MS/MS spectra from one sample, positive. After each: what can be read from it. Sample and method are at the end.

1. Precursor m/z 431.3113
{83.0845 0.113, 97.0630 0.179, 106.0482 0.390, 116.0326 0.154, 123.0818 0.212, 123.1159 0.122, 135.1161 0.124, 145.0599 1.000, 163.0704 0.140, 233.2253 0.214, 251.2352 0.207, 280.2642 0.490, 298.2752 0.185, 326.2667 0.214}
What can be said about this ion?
C22H43N2O6+; most likely C22H42N2O6 as [M+H]+. No structure assigned. A better scan would help confirm this. Retention time: 7.0 min.
Peak formulas, by exact mass: 83.0845 C6H11+; 106.0482 C3H8NO3+; 116.0326 C4H6NO3+; 123.1159 C9H15+; 135.1161 C10H15+; 145.0599 C5H9N2O3+; 163.0704 C5H11N2O4+; 233.2253 C17H29+ (loss of C5H14N2O6); 251.2352 C17H31O+ (loss of C5H12N2O5); 326.2667 C19H36NO3+ (loss of C3H7NO3)
Ranked candidates for C22H42N2O6 [M+H]+: N-3-hydroxy-13-methyl-hexadecanoyl glycyl-serine, CC(C)CCCCCCCCCCCC(O)CC(=O)NCC(=O)NC(CO)C(=O)O (0.27); CCCC(C)CCCCCCCCCC(O)CC(=O)NCC(=O)NC(CO)C(=O)O (0.04); other (0.69)

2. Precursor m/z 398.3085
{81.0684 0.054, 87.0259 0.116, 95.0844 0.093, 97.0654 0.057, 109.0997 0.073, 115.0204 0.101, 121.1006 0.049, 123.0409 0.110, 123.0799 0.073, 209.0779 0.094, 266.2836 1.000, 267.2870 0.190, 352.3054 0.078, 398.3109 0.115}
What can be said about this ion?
Fragments with one fitting formula: 95.0844 C7H11+. Candidate ion formulas, none certain: C23H44NO2S+ (score 0.15, explains 44%). Retention time: 9.0 min.

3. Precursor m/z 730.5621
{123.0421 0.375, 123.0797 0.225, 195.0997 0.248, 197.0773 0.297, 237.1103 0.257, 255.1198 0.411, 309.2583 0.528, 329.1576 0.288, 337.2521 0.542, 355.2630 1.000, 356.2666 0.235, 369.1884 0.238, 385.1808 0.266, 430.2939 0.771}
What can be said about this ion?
Composition C44H76NO7+; not identified further. A better scan would help confirm this. Retention time: 9.4 min.

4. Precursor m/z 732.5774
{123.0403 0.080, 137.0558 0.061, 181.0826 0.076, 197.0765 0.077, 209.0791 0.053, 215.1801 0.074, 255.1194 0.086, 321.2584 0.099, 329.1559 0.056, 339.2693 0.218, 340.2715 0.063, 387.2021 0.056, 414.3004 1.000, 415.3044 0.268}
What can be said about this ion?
Tentative composition C44H78NO7+. A better scan would help confirm this. Retention time: 9.7 min.

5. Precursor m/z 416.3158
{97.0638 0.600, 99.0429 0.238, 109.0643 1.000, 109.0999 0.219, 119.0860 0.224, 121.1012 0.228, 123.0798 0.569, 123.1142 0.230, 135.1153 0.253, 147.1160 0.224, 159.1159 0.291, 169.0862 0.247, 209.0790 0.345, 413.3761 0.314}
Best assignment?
C26H42NO3+; most likely C26H41NO3 as [M+H]+. No structure assigned. Retention time: 11.1 min.
Peak formulas, by exact mass: 97.0638 C6H9O+; 99.0429 C5H7O2+; 109.0643 C7H9O+; 109.0999 C8H13+; 121.1012 C9H13+; 135.1153 C10H15+; 147.1160 C11H15+; 159.1159 C12H15+
Ranked candidates for C26H41NO3 [M+H]+: CC(C)C(N)C(=O)OC(C)C1CCC2C3CCC4=CC(=O)CCC4(C)C3CCC12C (0.34); CCCCCNC(=O)OC1CCC2C3C(C)CC4=CC(=O)CCC4(C)C3CCC12C (0.04); other (0.62)

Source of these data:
Source given for the study: Homo sapiens
Mass spectrometer: maXis
This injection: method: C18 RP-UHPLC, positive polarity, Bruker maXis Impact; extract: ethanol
Data set: CIAO C18-LC-MS/MS Positive Polarity
